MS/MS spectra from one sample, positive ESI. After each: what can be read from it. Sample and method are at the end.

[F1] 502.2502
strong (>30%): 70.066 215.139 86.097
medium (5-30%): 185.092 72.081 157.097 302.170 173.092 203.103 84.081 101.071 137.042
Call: Ion formula probably C21H36N5O9+. This ion alone may not settle the call. Estimated probability 0.81. tR 0.9 min.
Assigned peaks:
70.066: C4H8N+
72.081: C4H10N+
84.081: C5H10N+
86.097: C5H12N+
101.071: C4H9N2O+
157.097: C7H13N2O2+
173.092: C7H13N2O3+
185.092: C8H13N2O3+
203.103: C8H15N2O4+
215.139: C10H19N2O3+
302.170: C13H24N3O5+

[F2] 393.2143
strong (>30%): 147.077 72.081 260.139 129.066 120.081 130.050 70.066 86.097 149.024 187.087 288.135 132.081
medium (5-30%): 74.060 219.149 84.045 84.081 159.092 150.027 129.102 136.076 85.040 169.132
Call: Ion C19H29N4O5+, likely [M+H]+ of C19H28N4O5; structure open. Estimated probability 0.71. tR 0.9 min.
Assigned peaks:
70.066: C4H8N+
72.081: C4H10N+
74.060: C3H8NO+
84.045: C4H6NO+
84.081: C5H10N+
85.040: C3H5N2O+
86.097: C5H12N+
120.081: C8H10N+
129.066: C5H9N2O2+
129.102: C6H13N2O+
130.050: C5H8NO3+
132.081: C9H10N+
136.076: C8H10NO+
147.077: C5H11N2O3+
149.024: C8H5O3+
159.092: C10H11N2+
187.087: C11H11N2O+
219.149: C13H19N2O+
260.139: C14H18N3O2+
288.135: C15H18N3O3+

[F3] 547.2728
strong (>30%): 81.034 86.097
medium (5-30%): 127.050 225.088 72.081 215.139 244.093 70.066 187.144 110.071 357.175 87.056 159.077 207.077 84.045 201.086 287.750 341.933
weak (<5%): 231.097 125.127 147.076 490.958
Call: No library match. No confident formula. Low-mass fragments fit 159.077 C6H11N2O3+, 127.050 C5H7N2O2+, 110.071 C5H8N3+, 87.056 C3H7N2O+, 86.097 C5H12N+, 84.045 C4H6NO+, 81.034 C5H5O+, 72.081 C4H10N+, 70.066 C4H8N+. Possible markers: 86.097 (leucine or isoleucine immonium). tR 0.9 min.

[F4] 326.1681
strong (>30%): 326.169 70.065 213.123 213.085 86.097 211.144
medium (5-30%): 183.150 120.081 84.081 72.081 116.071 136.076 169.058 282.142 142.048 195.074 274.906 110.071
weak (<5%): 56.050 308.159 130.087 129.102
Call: Ion C13H25N3NaO5+, likely [M+Na]+ of C13H25N3O5; structure open. Estimated probability 0.73. tR 0.9 min.
Assigned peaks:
56.050: C3H6N+
70.065: C4H8N+
72.081: C4H10N+
84.081: C5H10N+
86.097: C5H12N+
110.071: C5H8N3+
116.071: C5H10NO2+
120.081: C8H10N+
129.102: C6H13N2O+
130.087: C6H12NO2+
136.076: C8H10NO+
142.048: C4H9NNaO3+
169.058: C5H10N2NaO3+
183.150: C10H19N2O+
195.074: C7H12N2NaO3+
211.144: C11H19N2O2+
213.085: C7H14N2NaO4+
213.123: C10H17N2O3+
282.142: C11H21N3NaO4+ (C2H4O lost)
308.159: C13H23N3NaO4+ (H2O lost)
326.169: precursor

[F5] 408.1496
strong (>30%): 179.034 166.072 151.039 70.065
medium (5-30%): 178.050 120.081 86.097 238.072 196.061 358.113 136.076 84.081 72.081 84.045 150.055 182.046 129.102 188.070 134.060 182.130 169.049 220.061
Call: Ion C16H26NO11+, likely [M+H]+ of C16H25NO11; structure open. Estimated probability 0.86. tR 0.9 min.
Structure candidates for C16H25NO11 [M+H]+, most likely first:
8% COC1(C(=O)O)CC(O)C(NC(C)=O)C(C(OC(C)=O)C(O)COC(C)=O)O1 (in silico)
4% COC1(C(=O)O)CC(OC(C)=O)C(NC(C)=O)C(C(O)C(O)COC(C)=O)O1
88% something else
Assigned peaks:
70.065: C4H8N+
72.081: C4H10N+
84.045: C4H6NO+
84.081: C5H10N+
86.097: C5H12N+
120.081: C8H10N+
134.060: C8H8NO+
136.076: C8H10NO+
150.055: C8H8NO2+
151.039: C8H7O3+
166.072: C5H12NO5+
169.049: C8H9O4+
178.050: C9H8NO3+
179.034: C9H7O4+
182.046: C8H8NO4+
188.070: C11H10NO2+
196.061: C9H10NO4+
220.061: C11H10NO4+
358.113: C15H20NO9+ (CH6O2 lost)

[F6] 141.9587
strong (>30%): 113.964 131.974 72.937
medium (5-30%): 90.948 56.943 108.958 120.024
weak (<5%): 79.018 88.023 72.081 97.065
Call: Likely inorganic or metal-containing ion. Estimated probability 0.80. tR 0.9 min.

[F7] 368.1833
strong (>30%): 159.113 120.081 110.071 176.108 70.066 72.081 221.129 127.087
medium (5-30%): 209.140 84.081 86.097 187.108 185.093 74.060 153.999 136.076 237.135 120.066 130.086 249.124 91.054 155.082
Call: Ion formula probably C17H26N3O6+. This scan alone may not settle the call. Estimated probability 0.68. tR 0.9 min.
Structure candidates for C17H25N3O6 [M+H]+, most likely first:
18% Ser-Val-Tyr, CC(C)C(NC(=O)C(N)CO)C(=O)NC(Cc1ccc(O)cc1)C(=O)O
3% Val-Ser-Tyr, CC(C)C(N)C(=O)NC(CO)C(=O)NC(Cc1ccc(O)cc1)C(=O)O
79% something else
Assigned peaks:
70.066: C4H8N+
72.081: C4H10N+
74.060: C3H8NO+
84.081: C5H10N+
86.097: C5H12N+
91.054: C7H7+
110.071: C5H8N3+
120.066: C4H10NO3+
120.081: C8H10N+
127.087: C6H11N2O+
130.086: C6H12NO2+
136.076: C8H10NO+
155.082: C7H11N2O2+
159.113: C7H15N2O2+
176.108: C11H14NO+
185.093: C8H13N2O3+
187.108: C8H15N2O3+
221.129: C12H17N2O2+
237.135: C13H19NO3+•
249.124: C13H17N2O3+

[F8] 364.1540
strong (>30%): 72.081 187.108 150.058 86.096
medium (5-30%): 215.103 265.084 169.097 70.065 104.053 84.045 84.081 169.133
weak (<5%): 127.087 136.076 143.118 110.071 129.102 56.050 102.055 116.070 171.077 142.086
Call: [M+H]+ of C14H25N3O6S; a weak lead is Val-Asp-Met, CSCCC(NC(=O)C(CC(=O)O)NC(=O)C(N)C(C)C)C(=O)O or something close to it. Class: Polypeptides. Estimated probability 0.57. tR 0.9 min.
Structure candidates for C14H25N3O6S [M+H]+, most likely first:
57% Val-Asp-Met, CSCCC(NC(=O)C(CC(=O)O)NC(=O)C(N)C(C)C)C(=O)O
43% something else
Assigned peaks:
70.065: C4H8N+
72.081: C4H10N+
84.045: C4H6NO+
84.081: C5H10N+
86.096: C5H12N+
104.053: C4H10NS+
110.071: C5H8N3+
127.087: C6H11N2O+
136.076: C8H10NO+
143.118: C7H15N2O+
150.058: C5H12NO2S+
169.097: C8H13N2O2+
169.133: C9H17N2O+
187.108: C8H15N2O3+
215.103: C9H15N2O4+

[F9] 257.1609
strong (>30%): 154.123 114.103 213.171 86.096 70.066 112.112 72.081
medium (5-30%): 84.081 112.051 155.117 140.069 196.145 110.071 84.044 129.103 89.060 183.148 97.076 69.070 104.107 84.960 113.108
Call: Ion C11H21N4O3+, likely [M+H]+ of C11H20N4O3; structure open. Estimated probability 0.76. tR 0.9 min.
Assigned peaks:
69.070: C5H9+
70.066: C4H8N+
72.081: C4H10N+
84.044: C4H6NO+
84.081: C5H10N+
86.096: C5H12N+
97.076: C5H9N2+
104.107: C5H14NO+
110.071: C5H8N3+
112.051: C4H6N3O+
112.112: C7H14N+
113.108: C6H13N2+
114.103: C5H12N3+
129.103: C6H13N2O+
140.069: C5H8N4O+•
154.123: C9H16NO+
155.117: C8H15N2O+
196.145: C10H18N3O+ (CH3NO2 lost)
213.171: C10H21N4O+ (CO2 lost)

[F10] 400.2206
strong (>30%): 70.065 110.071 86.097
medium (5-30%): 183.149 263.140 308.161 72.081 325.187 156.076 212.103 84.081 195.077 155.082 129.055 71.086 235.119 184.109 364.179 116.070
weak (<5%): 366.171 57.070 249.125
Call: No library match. No confident formula. Low-mass fragments fit 155.082 C7H11N2O2+, 129.055 C6H9O3+, 116.070 C5H10NO2+, 110.071 C5H8N3+, 86.097 C5H12N+, 84.081 C5H10N+, 72.081 C4H10N+, 71.086 C5H11+, 70.065 C4H8N+. Possible markers: 110.071 (histidine immonium), 86.097 (leucine or isoleucine immonium), 70.065 (proline immonium). tR 1.0 min.

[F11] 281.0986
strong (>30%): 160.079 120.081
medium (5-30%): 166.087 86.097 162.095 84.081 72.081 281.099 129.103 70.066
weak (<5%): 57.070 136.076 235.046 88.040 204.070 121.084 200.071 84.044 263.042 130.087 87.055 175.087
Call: Ion formula probably C10H21N2O3S2+. Estimated probability 0.66. tR 1.0 min.
Assigned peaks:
57.070: C4H9+
70.066: C4H8N+
72.081: C4H10N+
84.081: C5H10N+
86.097: C5H12N+
120.081: C8H10N+
129.103: C6H13N2O+
136.076: C8H10NO+
160.079: C7H14NOS+
162.095: C7H16NOS+
166.087: C9H12NO2+
235.046: C9H15O3S2+ (CH6N2 lost)
281.099: precursor

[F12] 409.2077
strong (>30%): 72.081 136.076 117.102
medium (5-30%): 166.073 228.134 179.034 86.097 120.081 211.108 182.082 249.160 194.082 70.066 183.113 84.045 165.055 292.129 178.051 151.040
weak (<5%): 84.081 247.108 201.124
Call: [M+H]+ of C19H28N4O6; a weak lead is Val-Gln-Tyr, CC(C)C(N)C(=O)NC(CCC(N)=O)C(=O)NC(Cc1ccc(O)cc1)C(=O)O or something close to it. Class: Polypeptides. Estimated probability 0.52. tR 1.0 min.
Structure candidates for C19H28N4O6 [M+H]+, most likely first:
41% Val-Gln-Tyr, CC(C)C(N)C(=O)NC(CCC(N)=O)C(=O)NC(Cc1ccc(O)cc1)C(=O)O
59% something else
Assigned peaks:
70.066: C4H8N+
72.081: C4H10N+
84.045: C4H6NO+
86.097: C5H12N+
117.102: C5H13N2O+
120.081: C8H10N+
136.076: C8H10NO+
151.040: C8H7O3+
165.055: C9H9O3+
166.073: C8H10N2O2+•
178.051: C9H8NO3+
179.034: C9H7O4+
182.082: C9H12NO3+
183.113: C9H15N2O2+
194.082: C10H12NO3+
211.108: C10H15N2O3+
228.134: C10H18N3O3+
249.160: C14H21N2O2+
292.129: C14H18N3O4+

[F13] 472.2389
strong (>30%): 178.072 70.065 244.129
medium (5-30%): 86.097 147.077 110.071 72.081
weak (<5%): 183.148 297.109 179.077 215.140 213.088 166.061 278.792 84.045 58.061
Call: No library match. No confident formula. Low-mass fragments fit 147.077 C5H11N2O3+, 110.071 C5H8N3+, 86.097 C5H12N+, 72.081 C4H10N+, 70.065 C4H8N+. Possible markers: 86.097 (leucine or isoleucine immonium), 70.065 (proline immonium). tR 1.0 min.

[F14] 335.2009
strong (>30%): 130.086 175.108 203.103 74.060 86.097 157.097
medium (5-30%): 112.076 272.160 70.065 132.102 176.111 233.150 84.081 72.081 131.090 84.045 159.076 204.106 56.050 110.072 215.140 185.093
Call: Ion formula probably C14H28N3O6+. The selected precursor is its M+1 isotope peak. Estimated probability 0.72. tR 1.0 min.

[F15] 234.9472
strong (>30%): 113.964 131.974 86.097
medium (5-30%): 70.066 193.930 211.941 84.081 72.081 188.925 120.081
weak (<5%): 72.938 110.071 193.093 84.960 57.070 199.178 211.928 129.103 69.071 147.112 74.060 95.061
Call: Likely inorganic or metal-containing ion. Estimated probability 0.80. tR 1.0 min.

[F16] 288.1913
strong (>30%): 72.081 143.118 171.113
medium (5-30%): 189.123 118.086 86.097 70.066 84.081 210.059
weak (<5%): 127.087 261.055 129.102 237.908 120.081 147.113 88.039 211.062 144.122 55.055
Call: [M+H]+ of C13H25N3O4; a weak lead is Val-Ala-Val, CC(NC(=O)C(N)C(C)C)C(=O)NC(C(=O)O)C(C)C or something close to it. Estimated probability 0.52. tR 1.0 min.
Structure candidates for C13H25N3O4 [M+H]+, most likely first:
52% Val-Ala-Val, CC(NC(=O)C(N)C(C)C)C(=O)NC(C(=O)O)C(C)C
48% something else
Assigned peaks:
70.066: C4H8N+
72.081: C4H10N+
84.081: C5H10N+
86.097: C5H12N+
118.086: C5H12NO2+
127.087: C6H11N2O+
129.102: C6H13N2O+
143.118: C7H15N2O+
171.113: C8H15N2O2+
189.123: C8H17N2O3+ (C5H9NO lost)

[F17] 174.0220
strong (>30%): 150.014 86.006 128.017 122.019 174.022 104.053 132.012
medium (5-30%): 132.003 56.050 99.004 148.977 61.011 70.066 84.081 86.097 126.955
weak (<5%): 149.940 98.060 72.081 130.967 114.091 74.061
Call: The ion is C6H8NO3S+. tR 1.0 min.

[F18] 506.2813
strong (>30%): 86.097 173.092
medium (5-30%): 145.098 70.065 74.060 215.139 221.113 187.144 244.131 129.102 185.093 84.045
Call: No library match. Tentative formulas, best first: C21H40N5O9+ (score 0.13, explains 95%). Low-mass fragments fit 173.092 C7H13N2O3+, 145.098 C6H13N2O2+, 129.102 C6H13N2O+, 86.097 C5H12N+, 84.045 C4H6NO+, 74.060 C3H8NO+, 70.065 C4H8N+. Possible markers: 86.097 (leucine or isoleucine immonium), 70.065 (proline immonium). tR 1.0 min.

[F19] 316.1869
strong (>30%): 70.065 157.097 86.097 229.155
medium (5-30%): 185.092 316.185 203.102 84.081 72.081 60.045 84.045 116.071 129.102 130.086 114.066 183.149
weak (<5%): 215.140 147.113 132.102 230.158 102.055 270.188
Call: [M+H]+ of C14H25N3O5; a weak lead is Ser-Pro-Ile, CCC(C)C(NC(=O)C1CCCN1C(=O)C(N)CO)C(=O)O or something close to it. Estimated probability 0.54. tR 1.0 min.
Structure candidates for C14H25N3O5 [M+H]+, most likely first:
54% Ser-Pro-Ile, CCC(C)C(NC(=O)C1CCCN1C(=O)C(N)CO)C(=O)O
10% Ser-Pro-Leu, CC(C)CC(NC(=O)C1CCCN1C(=O)C(N)CO)C(=O)O
36% something else
Assigned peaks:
60.045: C2H6NO+
70.065: C4H8N+
72.081: C4H10N+
84.045: C4H6NO+
84.081: C5H10N+
86.097: C5H12N+
114.066: C4H8N3O+
116.071: C5H10NO2+
129.102: C6H13N2O+
130.086: C6H12NO2+
132.102: C6H14NO2+
147.113: C6H15N2O2+
157.097: C7H13N2O2+
183.149: C10H19N2O+
185.092: C8H13N2O3+
203.102: C8H15N2O4+
215.140: C10H19N2O3+
229.155: C11H21N2O3+ (C3H5NO2 lost)
316.185: precursor

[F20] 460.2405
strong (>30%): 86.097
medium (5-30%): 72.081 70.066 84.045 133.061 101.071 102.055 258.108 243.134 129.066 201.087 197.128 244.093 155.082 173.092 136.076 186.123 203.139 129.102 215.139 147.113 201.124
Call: Ion C19H34N5O8+, likely [M+H]+ of C19H33N5O8; structure open. Estimated probability 0.82. tR 1.0 min.
Assigned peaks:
70.066: C4H8N+
72.081: C4H10N+
84.045: C4H6NO+
86.097: C5H12N+
101.071: C4H9N2O+
102.055: C4H8NO2+
129.066: C5H9N2O2+
129.102: C6H13N2O+
133.061: C4H9N2O3+
136.076: C8H10NO+
147.113: C6H15N2O2+
155.082: C7H11N2O2+
173.092: C7H13N2O3+
186.123: C8H16N3O2+
197.128: C10H17N2O2+
201.087: C8H13N2O4+
201.124: C9H17N2O3+
203.139: C9H19N2O3+
215.139: C10H19N2O3+
243.134: C11H19N2O4+
244.093: C9H14N3O5+
258.108: C10H16N3O5+

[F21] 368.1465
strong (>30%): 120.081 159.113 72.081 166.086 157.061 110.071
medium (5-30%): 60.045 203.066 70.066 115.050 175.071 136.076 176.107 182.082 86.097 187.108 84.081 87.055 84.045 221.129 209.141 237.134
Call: [M+H]+ of C16H21N3O7; a weak lead is Ser-Asp-Phe, NC(CO)C(=O)NC(CC(=O)O)C(=O)NC(Cc1ccccc1)C(=O)O or something close to it. Estimated probability 0.52. tR 1.0 min.
Structure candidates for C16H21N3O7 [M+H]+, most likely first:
35% Ser-Asp-Phe, NC(CO)C(=O)NC(CC(=O)O)C(=O)NC(Cc1ccccc1)C(=O)O
65% something else
Assigned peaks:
60.045: C2H6NO+
70.066: C4H8N+
72.081: C4H10N+
84.045: C4H6NO+
84.081: C5H10N+
86.097: C5H12N+
87.055: C3H7N2O+
110.071: C5H8N3+
115.050: C4H7N2O2+
120.081: C8H10N+
136.076: C8H10NO+
157.061: C6H9N2O3+
159.113: C7H15N2O2+
166.086: C9H12NO2+
175.071: C6H11N2O4+
176.107: C11H14NO+
182.082: C9H12NO3+
187.108: C8H15N2O3+
203.066: C7H11N2O5+
209.141: C12H19NO2+•
221.129: C12H17N2O2+

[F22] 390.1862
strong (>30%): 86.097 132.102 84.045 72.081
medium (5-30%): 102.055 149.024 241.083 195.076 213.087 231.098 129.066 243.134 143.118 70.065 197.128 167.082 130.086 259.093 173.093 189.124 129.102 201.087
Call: [M+H]+ of C16H27N3O8; a weak lead is Glu-Glu-Ile, CCC(C)C(NC(=O)C(CCC(=O)O)NC(=O)C(N)CCC(=O)O)C(=O)O or something close to it. Estimated probability 0.51. tR 1.0 min.
Structure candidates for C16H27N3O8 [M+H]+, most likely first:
11% Glu-Glu-Ile, CCC(C)C(NC(=O)C(CCC(=O)O)NC(=O)C(N)CCC(=O)O)C(=O)O
8% Glu-Glu-Leu, CC(C)CC(NC(=O)C(CCC(=O)O)NC(=O)C(N)CCC(=O)O)C(=O)O
81% something else
Assigned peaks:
70.065: C4H8N+
72.081: C4H10N+
84.045: C4H6NO+
86.097: C5H12N+
102.055: C4H8NO2+
129.066: C5H9N2O2+
129.102: C6H13N2O+
130.086: C6H12NO2+
132.102: C6H14NO2+
143.118: C7H15N2O+
149.024: C8H5O3+
167.082: C8H11N2O2+
173.093: C7H13N2O3+
189.124: C8H17N2O3+
195.076: C9H11N2O3+
197.128: C10H17N2O2+
201.087: C8H13N2O4+
213.087: C9H13N2O4+
231.098: C9H15N2O5+
241.083: C10H13N2O5+
243.134: C11H19N2O4+
259.093: C10H15N2O6+
